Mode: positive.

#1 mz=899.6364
#1 62.8895, 4%
#2 70.0658, 6% [C4H8N+]
#3 72.0816, 29% [C4H10N+]
#4 76.0397, 5% [C2H6NO2+]
#5 84.0450, 9% [C4H6NO+]
#6 84.0814, 8% [C5H10N+]
#7 86.0971, 9% [C5H12N+]
#8 110.9153, 4%
#9 116.0154, 4%
#10 120.0823, 27%
#11 129.1031, 8% [C6H13N2O+]
#12 134.0966, 5% [C9H12N+]
#13 135.1182, 4%
#14 136.0769, 16%
#15 339.2747, 22%
#16 367.4005, 5%
#17 414.3004, 100% [C26H40NO3+]
#18 415.3048, 33%
#19 432.3185, 18%
#20 800.2880, 5%
What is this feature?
Composition C52H87N2O10+; not identified further. A better scan would help confirm this. Confidence 0.98. It comes off at 267 s.
Chance of each structure for C26H43NO5 [2M+H]+: glycodeoxycholic acid, CC(CCC(=O)NCC(=O)O)C1CCC2C3CCC4CC(O)CCC4(C)C3CC(O)C12C (0.30); Glycoursodeoxycholic acid, CC(CCC(=O)NCC(=O)O)C1CCC2C3C(O)CC4CC(O)CCC4(C)C3CCC12C (0.26); Glycohyodeoxycholic acid, CC(CCC(=O)NCC(=O)O)C1CCC2C3CC(O)C4CC(O)CCC4(C)C3CCC12C (0.04); something else (0.40)

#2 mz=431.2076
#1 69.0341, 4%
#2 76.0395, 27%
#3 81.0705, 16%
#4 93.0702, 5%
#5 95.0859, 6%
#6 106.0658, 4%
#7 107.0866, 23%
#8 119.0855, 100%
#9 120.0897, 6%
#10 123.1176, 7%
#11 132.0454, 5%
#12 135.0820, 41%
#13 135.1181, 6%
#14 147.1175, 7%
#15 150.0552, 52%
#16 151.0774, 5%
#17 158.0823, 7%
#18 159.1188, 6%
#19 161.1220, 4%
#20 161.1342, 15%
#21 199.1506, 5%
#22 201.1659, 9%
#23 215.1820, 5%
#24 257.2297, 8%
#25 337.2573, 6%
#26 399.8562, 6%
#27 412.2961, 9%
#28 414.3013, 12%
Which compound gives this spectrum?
Composition C24H31O7+; not identified further. A better scan would help confirm this. Much of the strong signal is not assigned to this ion. It comes off at 228 s.

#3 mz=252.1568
#1 56.9652, 3%
#2 59.0500, 3% [C3H7O+ loss of C9H16NNaO2]
#3 67.0550, 4% [C5H7+ loss of C7H16NNaO3]
#4 69.0703, 4% [C5H9+ loss of C7H14NNaO3]
#5 76.0031, 3% [CH2NO3+ loss of C11H21Na]
#6 83.0222, 5%
#7 84.9601, 4%
#8 85.0291, 3% [C4H5O2+ loss of C8H18NNaO]
#9 87.0440, 29% [C4H7O2+ loss of C8H16NNaO]
#10 95.0859, 3% [C7H11+ loss of C5H12NNaO3]
#11 96.9666, 3%
#12 101.0609, 3%
#13 105.0717, 4%
#14 117.0472, 3%
#15 121.0639, 14% [C8H9O+ loss of C4H14NNaO2]
#16 123.0416, 52% [C5H8NaO2+ loss of C7H15NO]
#17 137.0576, 24% [C6H10NaO2+ loss of C6H13NO]
#18 155.2021, 3%
#19 161.1346, 3%
#20 172.0968, 51% [C8H14NO3+ loss of C4H9Na]
#21 179.0702, 18%
#22 186.1139, 6%
#23 193.1240, 3%
#24 194.0937, 3%
#25 211.9286, 3%
#26 229.0765, 5%
#27 247.0873, 4%
#28 252.1566, 100% [precursor]
What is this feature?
Tentative composition C12H23NNaO3+. Confidence 0.78. It comes off at 197 s.
Chance of each structure for C12H23NO3 [M+Na]+: GABA-C8:0, CCCCCCCC(=O)NCCCC(=O)O (0.11); 6-(hexylamino)-6-oxohexanoic acid, CCCCCCNC(=O)CCCCC(=O)O (0.08); Val-C7:0, CCCCCCC(=O)NC(C(=O)O)C(C)C (in silico) (0.07); 3-methyl-2-(5-methylhexanoylamino)butanoic acid, CC(C)CCCC(=O)NC(C(=O)O)C(C)C (0.05); something else (0.69)

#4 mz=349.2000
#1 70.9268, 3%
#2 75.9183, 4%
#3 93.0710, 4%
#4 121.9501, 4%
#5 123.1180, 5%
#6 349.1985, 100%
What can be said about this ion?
Tentative composition C20H29O5+. A better scan would help confirm this. It comes off at 244 s.

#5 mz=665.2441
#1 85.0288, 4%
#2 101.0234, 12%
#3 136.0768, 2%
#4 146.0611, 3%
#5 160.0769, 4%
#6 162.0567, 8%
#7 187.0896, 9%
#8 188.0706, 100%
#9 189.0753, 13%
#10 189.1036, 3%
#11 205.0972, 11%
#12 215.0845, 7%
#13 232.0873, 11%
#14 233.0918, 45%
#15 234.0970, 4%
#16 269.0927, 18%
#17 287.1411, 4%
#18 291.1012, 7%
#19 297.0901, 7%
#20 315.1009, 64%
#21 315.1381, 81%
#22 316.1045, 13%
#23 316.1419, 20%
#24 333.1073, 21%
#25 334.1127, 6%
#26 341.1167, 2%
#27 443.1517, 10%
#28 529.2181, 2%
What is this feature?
Tentative composition C30H42NaO15+. Another ion of the same compound would help confirm this. It comes off at 219 s.

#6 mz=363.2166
#1 57.0707, 11% [C4H9+]
#2 58.0659, 10%
#3 81.0706, 11% [C6H9+]
#4 93.0703, 5% [C7H9+]
#5 97.0647, 22% [C6H9O+]
#6 109.0659, 15%
#7 121.0647, 84% [C8H9O+]
#8 123.0816, 14%
#9 135.0812, 8% [C9H11O+]
#10 140.1449, 5%
#11 145.1021, 6% [C11H13+]
#12 147.1188, 14%
#13 149.0247, 5%
#14 157.1022, 5%
#15 159.1185, 9%
#16 163.1130, 5%
#17 169.1021, 8% [C13H13+ loss of C8H18O5]
#18 187.1145, 9%
#19 241.1604, 5%
#20 267.1739, 19% [C19H23O+ loss of C2H8O4]
#21 269.1932, 14%
#22 281.1921, 5%
#23 297.1880, 9%
#24 309.1845, 23% [C21H25O2+ loss of 3 H2O]
#25 327.1943, 29% [C21H27O3+ loss of 2 H2O]
#26 328.2047, 10% [C21H28O3+•]
#27 345.2137, 11%
#28 363.2160, 100% [precursor]
Annotation?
Likely Hydrocortisone, CC12CCC(=O)C=C1CCC1C2C(O)CC2(C)C1CCC2(O)C(=O)CO (C21H30O5, [M+H]+). Class: Steroids and steroid derivatives. Confidence 0.73. It comes off at 192 s.
Chance of each structure for C21H30O5 [M+H]+: Hydrocortisone, CC12CCC(=O)C=C1CCC1C2C(O)CC2(C)C1CCC2(O)C(=O)CO (0.73); CC12CCC(=O)C=C1CCC1(O)C2CCC2(C)C1CCC2(O)C(=O)CO (0.04); something else (0.23)

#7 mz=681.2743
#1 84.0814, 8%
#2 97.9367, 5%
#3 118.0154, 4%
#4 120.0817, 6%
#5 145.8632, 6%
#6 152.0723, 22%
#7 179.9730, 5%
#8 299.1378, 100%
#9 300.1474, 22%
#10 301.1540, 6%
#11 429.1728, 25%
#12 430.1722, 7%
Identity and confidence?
Low-mass fragments fit 120.0817 C8H10N+, 84.0814 C5H10N+. No confident formula. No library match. It comes off at 232 s.

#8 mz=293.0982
#1 57.0705, 5% [C4H9+]
#2 58.0658, 4%
#3 60.0450, 3%
#4 81.0703, 4% [C6H9+]
#5 86.0605, 5% [C4H8NO+]
#6 87.0448, 5% [C4H7O2+]
#7 88.0397, 3%
#8 95.0862, 4% [C7H11+ loss of C3H6N2O8]
#9 109.1022, 6%
#10 114.0561, 6%
#11 132.0656, 60% [C5H10NO3+ loss of C5H7NO5]
#12 136.0097, 5%
#13 160.0602, 100% [C6H10NO4+ loss of C4H7NO4]
#14 161.0660, 5%
#15 171.1403, 19%
#16 172.0987, 3%
#17 274.0135, 5%
#18 277.2187, 3%
#19 293.1022, 7%
What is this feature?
Likely EDTA, O=C(O)CN(CCN(CC(=O)O)CC(=O)O)CC(=O)O (C10H16N2O8, [M+H]+). Class: Carboxylic acids and derivatives. Confidence 0.72. It comes off at 261 s.
Chance of each structure for C10H16N2O8 [M+H]+: EDTA, O=C(O)CN(CCN(CC(=O)O)CC(=O)O)CC(=O)O (0.72); something else (0.28)

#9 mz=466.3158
#1 76.0394, 92% [C2H6NO2+]
#2 95.0863, 16% [C7H11+]
#3 107.0856, 27% [C8H11+]
#4 121.1023, 15%
#5 133.1027, 23%
#6 135.1185, 21%
#7 145.1030, 17%
#8 147.1185, 27%
#9 157.1029, 22%
#10 158.0812, 36% [C7H12NO3+]
#11 159.1168, 42% [C12H15+]
#12 161.1343, 23%
#13 185.1359, 21%
#14 199.1507, 24%
#15 209.1324, 49% [C16H17+]
#16 211.1486, 28% [C16H19+]
#17 213.1640, 30% [C16H21+]
#18 223.1511, 18%
#19 225.1671, 27%
#20 227.1465, 44%
#21 241.1618, 22%
#22 319.2412, 73% [C24H31+ loss of C2H13NO6]
#23 337.2513, 90% [C24H33O+ loss of C2H11NO5]
#24 338.2542, 30%
#25 412.2847, 100% [C26H38NO3+ loss of 3 H2O]
#26 413.2895, 35%
#27 430.2952, 79% [C26H40NO4+ loss of 2 H2O]
#28 431.2978, 36%
Best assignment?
Tentatively glycohyocholic acid, CC(CCC(=O)NCC(=O)O)C1CCC2C3C(O)C(O)C4CC(O)CCC4(C)C3CCC12C (C26H43NO6, [M+H]+). Class: Steroids and steroid derivatives. Confidence 0.66. It comes off at 228 s.
Chance of each structure for C26H43NO6 [M+H]+: glycohyocholic acid, CC(CCC(=O)NCC(=O)O)C1CCC2C3C(O)C(O)C4CC(O)CCC4(C)C3CCC12C (0.66); something else (0.34)

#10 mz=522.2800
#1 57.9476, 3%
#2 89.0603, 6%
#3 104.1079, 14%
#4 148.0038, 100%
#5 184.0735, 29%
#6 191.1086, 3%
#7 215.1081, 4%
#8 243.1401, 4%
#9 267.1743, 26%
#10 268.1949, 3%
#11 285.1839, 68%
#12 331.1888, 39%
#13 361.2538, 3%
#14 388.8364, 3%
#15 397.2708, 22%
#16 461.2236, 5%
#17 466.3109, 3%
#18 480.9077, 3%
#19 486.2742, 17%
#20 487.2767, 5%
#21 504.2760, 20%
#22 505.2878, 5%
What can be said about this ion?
Low-mass fragments fit 104.1079 C5H14NO+, 89.0603 C4H9O2+. No confident formula. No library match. It comes off at 248 s.

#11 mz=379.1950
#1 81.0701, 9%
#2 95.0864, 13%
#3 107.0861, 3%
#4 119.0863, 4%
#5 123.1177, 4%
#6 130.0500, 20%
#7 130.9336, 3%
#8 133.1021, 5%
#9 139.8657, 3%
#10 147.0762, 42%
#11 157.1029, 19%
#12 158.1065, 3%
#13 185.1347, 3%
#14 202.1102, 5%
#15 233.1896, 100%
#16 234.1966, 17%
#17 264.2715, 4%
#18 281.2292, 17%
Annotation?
Low-mass fragments fit 147.0762 C5H11N2O3+, 133.1021 C10H13+, 130.0500 C5H8NO3+, 95.0864 C7H11+, 81.0701 C6H9+. No confident formula. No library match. It comes off at 207 s.

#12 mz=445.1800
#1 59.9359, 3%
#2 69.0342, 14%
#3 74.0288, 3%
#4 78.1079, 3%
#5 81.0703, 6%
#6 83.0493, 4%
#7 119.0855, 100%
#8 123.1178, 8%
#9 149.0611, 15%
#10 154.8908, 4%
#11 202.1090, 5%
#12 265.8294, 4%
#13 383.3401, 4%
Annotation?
Low-mass fragments fit 119.0855 C9H11+, 81.0703 C6H9+, 69.0342 C4H5O+. Ranked ion formulas (unconfirmed): C25H31Cl2N2O+, score 0.22. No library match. It comes off at 229 s.

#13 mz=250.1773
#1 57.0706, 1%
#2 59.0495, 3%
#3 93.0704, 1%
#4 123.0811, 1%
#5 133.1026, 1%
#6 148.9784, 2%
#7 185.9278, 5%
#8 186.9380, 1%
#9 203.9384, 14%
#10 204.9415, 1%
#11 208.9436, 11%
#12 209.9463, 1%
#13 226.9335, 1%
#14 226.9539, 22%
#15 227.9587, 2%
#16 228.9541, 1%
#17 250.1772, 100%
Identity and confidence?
Composition C13H25NNaO2+; not identified further. Another ion of the same compound would help confirm this. It comes off at 238 s.

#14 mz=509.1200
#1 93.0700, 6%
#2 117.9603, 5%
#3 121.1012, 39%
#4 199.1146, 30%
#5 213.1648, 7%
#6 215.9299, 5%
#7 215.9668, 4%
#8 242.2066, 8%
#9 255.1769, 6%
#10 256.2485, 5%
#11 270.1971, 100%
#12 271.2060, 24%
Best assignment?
Low-mass fragments fit 121.1012 C9H13+, 93.0700 C7H9+. No confident formula. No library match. It comes off at 223 s.

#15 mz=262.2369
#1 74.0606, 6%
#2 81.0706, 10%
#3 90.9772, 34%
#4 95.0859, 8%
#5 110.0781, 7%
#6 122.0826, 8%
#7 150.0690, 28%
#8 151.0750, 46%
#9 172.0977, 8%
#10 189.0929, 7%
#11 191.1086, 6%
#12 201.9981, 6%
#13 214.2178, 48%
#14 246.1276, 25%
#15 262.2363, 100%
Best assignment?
Tentative composition C14H32NO3+. A better scan would help confirm this. It comes off at 213 s.

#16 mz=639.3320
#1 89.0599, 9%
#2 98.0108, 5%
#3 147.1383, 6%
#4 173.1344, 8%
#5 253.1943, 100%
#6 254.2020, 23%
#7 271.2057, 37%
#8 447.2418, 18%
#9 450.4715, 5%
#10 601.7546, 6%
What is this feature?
Low-mass fragments fit 147.1383 C8H19O2+, 89.0599 C4H9O2+. No confident formula. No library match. It comes off at 243 s.

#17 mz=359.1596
#1 57.0705, 4% [C4H9+]
#2 81.0703, 9% [C6H9+]
#3 95.0858, 5% [C7H11+]
#4 123.1178, 6%
#5 130.0671, 24%
#6 146.0619, 25%
#7 155.0720, 6%
#8 159.0932, 8%
#9 188.0708, 100% [C11H10NO2+ loss of C8H13NO3]
#10 219.7890, 4%
#11 263.1648, 7% [C16H23O3+ loss of C3N2O2]
#12 295.1486, 29%
#13 309.3837, 5%
#14 335.8508, 5%
Which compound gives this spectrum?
Ion C19H23N2O5+, likely [M+H]+ of C19H22N2O5; structure open. Class: Carboxylic acids and derivatives. Confidence 0.80. It comes off at 202 s.
Chance of each structure for C19H22N2O5 [M+H]+: O=C(O)C(Cc1c[nH]c2ccccc12)NC(=O)C1CCCCC1C(=O)O (in silico) (0.09); something else (0.91)

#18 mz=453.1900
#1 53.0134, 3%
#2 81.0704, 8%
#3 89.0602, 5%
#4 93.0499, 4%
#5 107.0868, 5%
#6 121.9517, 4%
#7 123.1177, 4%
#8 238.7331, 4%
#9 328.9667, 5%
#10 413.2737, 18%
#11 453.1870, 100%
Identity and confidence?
Low-mass fragments fit 123.1177 C9H15+, 89.0602 C4H9O2+, 81.0704 C6H9+, 53.0134 C2HN2+. Often a marker: 89.0602 (polyethylene glycol unit); isomers are possible. No confident formula. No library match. It comes off at 235 s.

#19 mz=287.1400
#1 57.0703, 20% [C4H9+]
#2 81.0707, 8% [C6H9+]
#3 82.0782, 4%
#4 83.0492, 28% [C5H7O+]
#5 83.0862, 2%
#6 84.9601, 3%
#7 88.0399, 2%
#8 90.9774, 12%
#9 95.0859, 6% [C7H11+ loss of C7H13O4P]
#10 122.1100, 2%
#11 123.1169, 69% [C9H15+ loss of C5H9O4P]
#12 124.0879, 3%
#13 124.1206, 3%
#14 170.1205, 2%
#15 175.0155, 100% [C6H8O4P+ loss of C8H16]
#16 176.0217, 8%
#17 220.9368, 2%
#18 231.0776, 26% [C10H16O4P+ loss of C4H8]
#19 237.9114, 10%
#20 240.9121, 3%
#21 265.9044, 2%
What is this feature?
Ion C14H24O4P+, likely [M+H]+ of C14H23O4P; structure open. Confidence 0.90. It comes off at 241 s.
Chance of each structure for C14H23O4P [M+H]+: (3,5-ditert-butylphenyl) dihydrogen phosphate, CC(C)(C)c1cc(OP(=O)(O)O)cc(C(C)(C)C)c1 (0.06); (2,4-ditert-butylphenyl) dihydrogen phosphate, CC(C)(C)c1ccc(OP(=O)(O)O)c(C(C)(C)C)c1 (0.05); dibutyl phenyl phosphate, CCCCOP(=O)(OCCCC)Oc1ccccc1 (0.04); something else (0.85)

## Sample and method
Sample origin: Homo sapiens
Instrument: Q Exactive
Preparation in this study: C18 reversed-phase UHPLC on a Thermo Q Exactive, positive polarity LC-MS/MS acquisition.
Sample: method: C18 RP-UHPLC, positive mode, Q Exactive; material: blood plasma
Title: ONR HumanStudy
Repository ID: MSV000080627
